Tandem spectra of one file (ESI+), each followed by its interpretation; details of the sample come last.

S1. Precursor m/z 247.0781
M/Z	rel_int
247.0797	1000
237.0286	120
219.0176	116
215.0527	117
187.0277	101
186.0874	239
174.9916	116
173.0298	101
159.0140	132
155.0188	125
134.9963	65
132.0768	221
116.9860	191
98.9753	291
Mass differences fit CH4O to 215.0527. No formula scored well. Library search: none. Retention 0.4 min.

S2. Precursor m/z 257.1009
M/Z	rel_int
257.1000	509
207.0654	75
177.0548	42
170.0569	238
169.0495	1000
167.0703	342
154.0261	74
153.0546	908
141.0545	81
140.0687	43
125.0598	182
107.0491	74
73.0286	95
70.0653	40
Mass differences fit C5H8O4 to 125.0598. Tentative composition C12H17O6+. (p = 0.56). Retention 0.5 min.

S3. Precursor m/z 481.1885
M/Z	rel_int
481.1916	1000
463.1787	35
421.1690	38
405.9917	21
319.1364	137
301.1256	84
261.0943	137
Mass differences fit H2O to 463.1787, C2H4O2 to 421.1690, C6H10O5 to 319.1364, C6H12O6 to 301.1256. Ion C18H34NaO13+, likely [M+Na]+ of C18H34O13; structure open. A better scan would help confirm this. (p = 0.85). Retention 0.4 min.

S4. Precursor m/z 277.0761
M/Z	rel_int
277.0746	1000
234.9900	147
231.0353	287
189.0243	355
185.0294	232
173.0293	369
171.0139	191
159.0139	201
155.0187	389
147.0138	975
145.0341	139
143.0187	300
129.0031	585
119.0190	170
Mass differences fit C2H6O to 231.0353, C5H8O4 to 145.0341. No formula scored well. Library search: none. Retention 0.3 min.

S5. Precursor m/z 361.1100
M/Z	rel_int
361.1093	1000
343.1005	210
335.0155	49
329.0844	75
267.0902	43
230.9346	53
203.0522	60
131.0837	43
Mass differences fit H2O to 343.1005, CH4O to 329.0844. Tentative composition C13H22NaO10+. (p = 0.68). Retention 0.4 min.

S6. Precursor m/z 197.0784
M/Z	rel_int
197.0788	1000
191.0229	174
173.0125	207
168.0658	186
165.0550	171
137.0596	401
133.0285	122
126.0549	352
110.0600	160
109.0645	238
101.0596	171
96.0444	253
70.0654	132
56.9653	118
Small ions: 168.0658 C8H10NO3+, 126.0549 C6H8NO2+, 101.0596 C5H9O2+. No formula scored well. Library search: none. Retention 0.5 min.

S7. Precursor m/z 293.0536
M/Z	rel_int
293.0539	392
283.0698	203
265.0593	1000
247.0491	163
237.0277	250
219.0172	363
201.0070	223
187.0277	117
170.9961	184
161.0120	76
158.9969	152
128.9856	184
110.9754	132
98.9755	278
Reads as calcium adduct ion (CaC9H17O8+). (p = 0.96). Retention 0.4 min.

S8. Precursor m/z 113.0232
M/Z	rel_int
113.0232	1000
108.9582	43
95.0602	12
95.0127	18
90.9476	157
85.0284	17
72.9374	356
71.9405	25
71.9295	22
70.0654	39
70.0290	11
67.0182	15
Small ions: 95.0127 C5H3O2+. No formula scored well. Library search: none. Retention 0.4 min.

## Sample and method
Species: Homo sapiens
Instrument: Q Exactive
This injection: method: C18 reverse phase, positive mode, Q Exactive; treatment: sleep restriction/sleep loss; material: stool; extract: ethanol-water (9:1); time: visit 2
Dataset: ONR Primary - Stool
